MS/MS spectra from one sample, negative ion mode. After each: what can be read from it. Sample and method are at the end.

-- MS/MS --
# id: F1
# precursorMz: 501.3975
MZ=105.030 | y=28;
MZ=105.043 | y=30;
MZ=133.030 | y=510 | assignment=C8H5O2-;
MZ=134.033 | y=116;
MZ=135.045 | y=68 | assignment=C8H7O2-;
MZ=149.052 | y=29;
MZ=177.020 | y=285 | assignment=C9H5O4-;
MZ=178.013 | y=66;
MZ=178.834 | y=21;
MZ=247.164 | y=23;
MZ=253.751 | y=66;
MZ=332.206 | y=23;
MZ=359.226 | y=30 | assignment=C22H31O4- (loss of C10H22);
MZ=402.280 | y=22;
MZ=415.254 | y=38;
MZ=415.296 | y=21;
MZ=443.404 | y=42;
MZ=486.374 | y=658;
MZ=487.360 | y=151;
MZ=487.385 | y=166;
MZ=488.374 | y=61;
MZ=501.394 | y=999 | assignment=C32H53O4- precursor
Interpretation: C32H53O4-; most likely C32H54O4 as [M-H]-. No structure assigned. tR 288 s. CE 20.
Possible structures for C32H54O4 [M-H]- (probability): 0.39 Docosyl trans-ferulate, CCCCCCCCCCCCCCCCCCCCCCOC(=O)C=Cc1ccc(O)c(OC)c1 | 0.61 something else

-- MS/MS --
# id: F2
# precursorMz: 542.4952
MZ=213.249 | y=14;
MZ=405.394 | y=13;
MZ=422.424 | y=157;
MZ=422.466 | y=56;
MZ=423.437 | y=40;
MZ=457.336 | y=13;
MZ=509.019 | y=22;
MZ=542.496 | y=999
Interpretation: Ion formula C36H64NO2-; adduct and structure open. This scan alone may not settle the call. tR 300 s. CE 20.

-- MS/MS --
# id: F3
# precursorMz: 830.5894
MZ=168.052 | y=130 | assignment=C4H10NO6-;
MZ=224.072 | y=22;
MZ=242.034 | y=120;
MZ=279.233 | y=999 | assignment=C18H31O2-;
MZ=279.260 | y=65;
MZ=280.238 | y=153;
MZ=281.242 | y=23;
MZ=283.261 | y=216;
MZ=283.287 | y=103;
MZ=284.259 | y=46 | assignment=C17H34NO2-;
MZ=324.270 | y=25;
MZ=326.307 | y=77 | assignment=C20H40NO2-;
MZ=326.332 | y=24;
MZ=770.578 | y=740;
MZ=770.766 | y=24;
MZ=771.561 | y=475 | assignment=C43H80O9P- (loss of C2H5NO);
MZ=771.600 | y=226;
MZ=772.580 | y=218 | assignment=C43H83NO8P- (loss of C2H2O2);
MZ=773.581 | y=67;
MZ=776.607 | y=71;
MZ=828.558 | y=25
Interpretation: A weak lead: PC 36:2, C44H84NO8P, [M+HCOO]-. tR 283 s. CE 20.

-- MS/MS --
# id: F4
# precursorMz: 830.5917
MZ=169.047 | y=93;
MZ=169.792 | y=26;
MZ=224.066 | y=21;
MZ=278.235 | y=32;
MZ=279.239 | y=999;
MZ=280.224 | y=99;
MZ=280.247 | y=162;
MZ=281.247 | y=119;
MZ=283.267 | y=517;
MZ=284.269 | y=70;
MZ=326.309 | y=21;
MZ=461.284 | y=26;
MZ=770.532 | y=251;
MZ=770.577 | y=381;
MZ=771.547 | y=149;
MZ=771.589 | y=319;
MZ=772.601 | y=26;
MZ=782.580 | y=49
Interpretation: Ion formula C45H85NO10P-; adduct and structure open. tR 282 s. CE 20.

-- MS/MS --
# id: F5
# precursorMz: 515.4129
MZ=105.026 | y=150;
MZ=133.028 | y=735;
MZ=134.031 | y=80;
MZ=149.027 | y=30;
MZ=162.036 | y=36;
MZ=163.042 | y=27;
MZ=177.020 | y=26;
MZ=178.036 | y=44;
MZ=204.114 | y=35;
MZ=303.146 | y=31;
MZ=304.161 | y=22;
MZ=348.826 | y=22;
MZ=354.984 | y=20;
MZ=387.244 | y=24;
MZ=402.299 | y=22;
MZ=429.322 | y=25;
MZ=472.347 | y=53;
MZ=499.378 | y=21;
MZ=500.165 | y=25;
MZ=500.388 | y=970;
MZ=500.514 | y=62;
MZ=500.561 | y=28;
MZ=500.606 | y=78;
MZ=500.667 | y=43;
MZ=501.395 | y=361 | assignment=C32H53O4- (loss of CH2);
MZ=502.406 | y=102;
MZ=515.412 | y=999 | assignment=C33H55O4- precursor
Interpretation: Ion formula probably C33H55O4-. This scan alone may not settle the call. tR 302 s. CE 20.
Possible structures for C33H56O4 [M-H]- (probability): 0.13 tricosyl 3-(4-hydroxy-3-methoxyphenyl)prop-2-enoate, CCCCCCCCCCCCCCCCCCCCCCCOC(=O)C=Cc1ccc(O)c(OC)c1 | 0.05 12-methyldocosyl 3-(4-hydroxy-3-methoxyphenyl)prop-2-enoate, CCCCCCCCCCC(C)CCCCCCCCCCCOC(=O)C=Cc1ccc(O)c(OC)c1 | 0.82 something else

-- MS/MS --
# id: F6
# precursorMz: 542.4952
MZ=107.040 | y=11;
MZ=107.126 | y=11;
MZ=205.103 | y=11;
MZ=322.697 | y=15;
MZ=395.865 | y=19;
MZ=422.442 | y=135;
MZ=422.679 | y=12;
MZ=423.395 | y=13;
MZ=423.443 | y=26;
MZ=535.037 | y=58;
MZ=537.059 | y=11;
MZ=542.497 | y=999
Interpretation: Ion formula probably C36H64NO2-. tR 300 s. CE 20.

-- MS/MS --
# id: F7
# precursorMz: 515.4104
MZ=105.030 | y=81;
MZ=105.040 | y=38;
MZ=133.029 | y=566 | assignment=C8H5O2-;
MZ=134.041 | y=60;
MZ=160.019 | y=112;
MZ=162.034 | y=45;
MZ=177.025 | y=103;
MZ=193.050 | y=22;
MZ=261.112 | y=26;
MZ=275.140 | y=35;
MZ=289.141 | y=54;
MZ=303.176 | y=25;
MZ=315.235 | y=59 | assignment=C21H31O2-;
MZ=359.225 | y=46 | assignment=C22H31O4- (loss of C11H24);
MZ=387.248 | y=47;
MZ=401.281 | y=37;
MZ=459.356 | y=29;
MZ=459.436 | y=191;
MZ=499.320 | y=25;
MZ=500.387 | y=999;
MZ=501.388 | y=203;
MZ=501.942 | y=22;
MZ=502.380 | y=55;
MZ=503.397 | y=24;
MZ=512.114 | y=23
Interpretation: [M-H]- of C33H56O4; a weak lead is tricosyl 3-(4-hydroxy-3-methoxyphenyl)prop-2-enoate, CCCCCCCCCCCCCCCCCCCCCCCOC(=O)C=Cc1ccc(O)c(OC)c1 or something close to it. Likely class: Cinnamic acids and derivatives. This scan alone may not settle the call. tR 301 s. CE 20.
Possible structures for C33H56O4 [M-H]- (probability): 0.15 tricosyl 3-(4-hydroxy-3-methoxyphenyl)prop-2-enoate, CCCCCCCCCCCCCCCCCCCCCCCOC(=O)C=Cc1ccc(O)c(OC)c1 | 0.10 12-methyldocosyl 3-(4-hydroxy-3-methoxyphenyl)prop-2-enoate, CCCCCCCCCCC(C)CCCCCCCCCCCOC(=O)C=Cc1ccc(O)c(OC)c1 | 0.75 something else

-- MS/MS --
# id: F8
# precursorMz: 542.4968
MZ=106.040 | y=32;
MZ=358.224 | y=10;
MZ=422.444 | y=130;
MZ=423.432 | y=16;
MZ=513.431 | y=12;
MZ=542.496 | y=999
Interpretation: Ion formula probably C36H64NO2-. tR 300 s. CE 20.

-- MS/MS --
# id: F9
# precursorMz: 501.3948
MZ=105.034 | y=47 | assignment=C7H5O-;
MZ=133.028 | y=363 | assignment=C8H5O2-;
MZ=134.034 | y=143;
MZ=135.043 | y=34;
MZ=145.966 | y=24;
MZ=148.058 | y=59;
MZ=149.026 | y=76;
MZ=160.016 | y=48;
MZ=161.023 | y=33;
MZ=162.033 | y=34;
MZ=177.024 | y=271;
MZ=178.018 | y=31;
MZ=219.816 | y=25;
MZ=247.090 | y=69;
MZ=289.154 | y=47;
MZ=301.780 | y=65;
MZ=331.194 | y=26;
MZ=345.215 | y=22;
MZ=360.204 | y=22;
MZ=373.222 | y=86;
MZ=374.262 | y=28;
MZ=401.283 | y=27;
MZ=403.146 | y=91;
MZ=415.283 | y=52 | assignment=C26H39O4- (loss of C6H14);
MZ=443.325 | y=24;
MZ=458.336 | y=25;
MZ=486.376 | y=999;
MZ=486.489 | y=26;
MZ=487.384 | y=447 | assignment=C31H51O4- (loss of CH2);
MZ=488.956 | y=30;
MZ=490.823 | y=40;
MZ=501.400 | y=670 | assignment=C32H53O4- precursor
Interpretation: C32H53O4-; most likely C32H54O4 as [M-H]-. No structure assigned. tR 287 s. CE 20.
Possible structures for C32H54O4 [M-H]- (probability): 0.40 Docosyl trans-ferulate, CCCCCCCCCCCCCCCCCCCCCCOC(=O)C=Cc1ccc(O)c(OC)c1 | 0.60 something else

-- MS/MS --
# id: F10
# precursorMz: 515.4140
MZ=105.036 | y=143 | assignment=C7H5O-;
MZ=106.041 | y=29;
MZ=133.030 | y=350 | assignment=C8H5O2-;
MZ=134.032 | y=94;
MZ=134.042 | y=83;
MZ=177.018 | y=109 | assignment=C9H5O4-;
MZ=178.035 | y=26;
MZ=179.028 | y=49;
MZ=191.099 | y=24;
MZ=289.139 | y=27;
MZ=345.209 | y=51 | assignment=C21H29O4- (loss of C12H26);
MZ=374.270 | y=26;
MZ=387.261 | y=39;
MZ=401.273 | y=50 | assignment=C25H37O4- (loss of C8H18);
MZ=402.283 | y=20;
MZ=471.350 | y=19;
MZ=473.402 | y=22;
MZ=492.841 | y=29;
MZ=500.388 | y=902;
MZ=501.394 | y=228;
MZ=502.384 | y=28;
MZ=502.417 | y=40;
MZ=515.409 | y=999 | assignment=C33H55O4- precursor
Interpretation: [M-H]- of C33H56O4; a weak lead is tricosyl 3-(4-hydroxy-3-methoxyphenyl)prop-2-enoate, CCCCCCCCCCCCCCCCCCCCCCCOC(=O)C=Cc1ccc(O)c(OC)c1 or something close to it. Likely class: Cinnamic acids and derivatives. tR 303 s. CE 20.
Possible structures for C33H56O4 [M-H]- (probability): 0.16 tricosyl 3-(4-hydroxy-3-methoxyphenyl)prop-2-enoate, CCCCCCCCCCCCCCCCCCCCCCCOC(=O)C=Cc1ccc(O)c(OC)c1 | 0.11 12-methyldocosyl 3-(4-hydroxy-3-methoxyphenyl)prop-2-enoate, CCCCCCCCCCC(C)CCCCCCCCCCCOC(=O)C=Cc1ccc(O)c(OC)c1 | 0.73 something else

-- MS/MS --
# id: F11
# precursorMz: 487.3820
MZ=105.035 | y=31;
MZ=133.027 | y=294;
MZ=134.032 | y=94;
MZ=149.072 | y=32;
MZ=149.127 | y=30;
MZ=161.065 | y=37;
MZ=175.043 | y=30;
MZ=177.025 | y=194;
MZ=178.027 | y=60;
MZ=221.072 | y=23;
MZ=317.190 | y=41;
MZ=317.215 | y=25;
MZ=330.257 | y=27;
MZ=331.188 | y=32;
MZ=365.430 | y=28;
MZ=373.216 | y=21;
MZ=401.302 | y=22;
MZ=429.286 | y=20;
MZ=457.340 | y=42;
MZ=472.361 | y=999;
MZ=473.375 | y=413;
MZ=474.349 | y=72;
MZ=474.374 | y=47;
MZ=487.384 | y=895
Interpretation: Ion formula C31H51O4-; adduct and structure open. This scan alone may not settle the call. Some main peaks are unassigned, so the spectrum may be mixed. tR 275 s. CE 20.

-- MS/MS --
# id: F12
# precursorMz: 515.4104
MZ=105.041 | y=47;
MZ=133.031 | y=499 | assignment=C8H5O2-;
MZ=134.029 | y=30;
MZ=134.039 | y=105;
MZ=149.065 | y=30;
MZ=178.024 | y=41;
MZ=317.173 | y=24;
MZ=345.203 | y=125;
MZ=359.217 | y=20;
MZ=387.255 | y=29;
MZ=401.276 | y=31;
MZ=457.337 | y=20;
MZ=500.386 | y=911;
MZ=501.383 | y=258;
MZ=502.391 | y=64;
MZ=502.472 | y=33;
MZ=515.413 | y=999 | assignment=C33H55O4- precursor
Interpretation: Ion formula probably C33H55O4-. This scan alone may not settle the call. tR 301 s. CE 20.
Possible structures for C33H56O4 [M-H]- (probability): 0.13 tricosyl 3-(4-hydroxy-3-methoxyphenyl)prop-2-enoate, CCCCCCCCCCCCCCCCCCCCCCCOC(=O)C=Cc1ccc(O)c(OC)c1 | 0.05 12-methyldocosyl 3-(4-hydroxy-3-methoxyphenyl)prop-2-enoate, CCCCCCCCCCC(C)CCCCCCCCCCCOC(=O)C=Cc1ccc(O)c(OC)c1 | 0.82 something else

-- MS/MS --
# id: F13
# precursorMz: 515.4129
MZ=105.034 | y=52 | assignment=C7H5O-;
MZ=131.897 | y=24;
MZ=133.029 | y=450 | assignment=C8H5O2-;
MZ=134.038 | y=41;
MZ=160.014 | y=48;
MZ=163.040 | y=27;
MZ=177.019 | y=98 | assignment=C9H5O4-;
MZ=178.030 | y=114;
MZ=209.018 | y=30;
MZ=218.130 | y=20;
MZ=233.082 | y=23;
MZ=247.110 | y=23;
MZ=340.713 | y=25;
MZ=359.234 | y=24;
MZ=373.234 | y=56;
MZ=401.274 | y=24;
MZ=415.285 | y=40 | assignment=C26H39O4- (loss of C7H16);
MZ=416.282 | y=29;
MZ=472.397 | y=22;
MZ=472.480 | y=96;
MZ=500.389 | y=999;
MZ=501.386 | y=278;
MZ=502.383 | y=51;
MZ=515.408 | y=717 | assignment=C33H55O4- precursor
Interpretation: [M-H]- of C33H56O4; a weak lead is tricosyl 3-(4-hydroxy-3-methoxyphenyl)prop-2-enoate, CCCCCCCCCCCCCCCCCCCCCCCOC(=O)C=Cc1ccc(O)c(OC)c1 or something close to it. tR 302 s. CE 20.
Possible structures for C33H56O4 [M-H]- (probability): 0.14 12-methyldocosyl 3-(4-hydroxy-3-methoxyphenyl)prop-2-enoate, CCCCCCCCCCC(C)CCCCCCCCCCCOC(=O)C=Cc1ccc(O)c(OC)c1 | 0.14 tricosyl 3-(4-hydroxy-3-methoxyphenyl)prop-2-enoate, CCCCCCCCCCCCCCCCCCCCCCCOC(=O)C=Cc1ccc(O)c(OC)c1 | 0.72 something else

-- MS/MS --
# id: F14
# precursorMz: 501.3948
MZ=105.036 | y=121 | assignment=C7H5O-;
MZ=133.029 | y=460 | assignment=C8H5O2-;
MZ=134.035 | y=238;
MZ=148.049 | y=53;
MZ=149.027 | y=27;
MZ=161.029 | y=24;
MZ=162.028 | y=58;
MZ=162.038 | y=25;
MZ=168.060 | y=30;
MZ=175.044 | y=39;
MZ=177.016 | y=377;
MZ=178.045 | y=96;
MZ=191.104 | y=27;
MZ=207.061 | y=28;
MZ=288.887 | y=44;
MZ=289.142 | y=25;
MZ=303.166 | y=39;
MZ=331.200 | y=122;
MZ=345.211 | y=21;
MZ=359.180 | y=28;
MZ=373.232 | y=22;
MZ=387.240 | y=39;
MZ=388.270 | y=83;
MZ=401.274 | y=52 | assignment=C25H37O4- (loss of C7H16);
MZ=415.308 | y=36;
MZ=431.524 | y=25;
MZ=486.373 | y=999;
MZ=487.369 | y=239;
MZ=487.410 | y=121;
MZ=487.714 | y=27;
MZ=488.368 | y=43;
MZ=488.399 | y=51;
MZ=501.395 | y=819 | assignment=C32H53O4- precursor
Interpretation: C32H53O4-; most likely C32H54O4 as [M-H]-. No structure assigned. This scan alone may not settle the call. tR 287 s. CE 20.
Possible structures for C32H54O4 [M-H]- (probability): 0.29 Docosyl trans-ferulate, CCCCCCCCCCCCCCCCCCCCCCOC(=O)C=Cc1ccc(O)c(OC)c1 | 0.71 something else

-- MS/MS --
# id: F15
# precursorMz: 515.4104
MZ=105.031 | y=36;
MZ=105.038 | y=21;
MZ=117.031 | y=31;
MZ=133.029 | y=594 | assignment=C8H5O2-;
MZ=134.029 | y=50;
MZ=147.054 | y=89;
MZ=175.045 | y=53;
MZ=177.020 | y=121 | assignment=C9H5O4-;
MZ=178.021 | y=169;
MZ=262.119 | y=31;
MZ=331.193 | y=55 | assignment=C20H27O4- (loss of C13H28);
MZ=345.209 | y=43 | assignment=C21H29O4- (loss of C12H26);
MZ=373.266 | y=33;
MZ=387.264 | y=28;
MZ=471.348 | y=31;
MZ=500.326 | y=25;
MZ=500.390 | y=999;
MZ=501.396 | y=382;
MZ=501.550 | y=105;
MZ=502.417 | y=29;
MZ=515.409 | y=716 | assignment=C33H55O4- precursor
Interpretation: [M-H]- of C33H56O4; a weak lead is tricosyl 3-(4-hydroxy-3-methoxyphenyl)prop-2-enoate, CCCCCCCCCCCCCCCCCCCCCCCOC(=O)C=Cc1ccc(O)c(OC)c1 or something close to it. Likely class: Cinnamic acids and derivatives. tR 302 s. CE 20.
Possible structures for C33H56O4 [M-H]- (probability): 0.16 tricosyl 3-(4-hydroxy-3-methoxyphenyl)prop-2-enoate, CCCCCCCCCCCCCCCCCCCCCCCOC(=O)C=Cc1ccc(O)c(OC)c1 | 0.11 12-methyldocosyl 3-(4-hydroxy-3-methoxyphenyl)prop-2-enoate, CCCCCCCCCCC(C)CCCCCCCCCCCOC(=O)C=Cc1ccc(O)c(OC)c1 | 0.73 something else

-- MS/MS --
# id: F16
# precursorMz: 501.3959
MZ=133.031 | y=412 | assignment=C8H5O2-;
MZ=134.043 | y=60;
MZ=134.837 | y=24;
MZ=151.040 | y=25;
MZ=177.009 | y=133;
MZ=177.022 | y=131;
MZ=178.023 | y=69;
MZ=247.107 | y=21;
MZ=262.110 | y=64;
MZ=274.202 | y=21;
MZ=289.139 | y=52;
MZ=303.164 | y=28;
MZ=303.226 | y=34;
MZ=317.177 | y=49 | assignment=C19H25O4- (loss of C13H28);
MZ=331.189 | y=21;
MZ=360.229 | y=25;
MZ=430.299 | y=114;
MZ=443.320 | y=47 | assignment=C28H43O4- (loss of C4H10);
MZ=458.354 | y=42;
MZ=459.373 | y=21;
MZ=471.347 | y=26;
MZ=486.253 | y=23;
MZ=486.372 | y=999;
MZ=487.380 | y=225 | assignment=C31H51O4- (loss of CH2);
MZ=501.397 | y=529 | assignment=C32H53O4- precursor
Interpretation: [M-H]- of C32H54O4; a weak lead is Docosyl trans-ferulate, CCCCCCCCCCCCCCCCCCCCCCOC(=O)C=Cc1ccc(O)c(OC)c1 or something close to it. Likely class: Cinnamic acids and derivatives. tR 287 s. CE 20.
Possible structures for C32H54O4 [M-H]- (probability): 0.40 Docosyl trans-ferulate, CCCCCCCCCCCCCCCCCCCCCCOC(=O)C=Cc1ccc(O)c(OC)c1 | 0.60 something else

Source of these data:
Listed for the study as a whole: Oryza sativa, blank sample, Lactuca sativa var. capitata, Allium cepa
MS platform: Waters Xevo G2 Q-Tof
Sample: cultivar: Danshaku; tissue: subterranean tuber epidermis; organism: Solanum tuberosum
Dataset: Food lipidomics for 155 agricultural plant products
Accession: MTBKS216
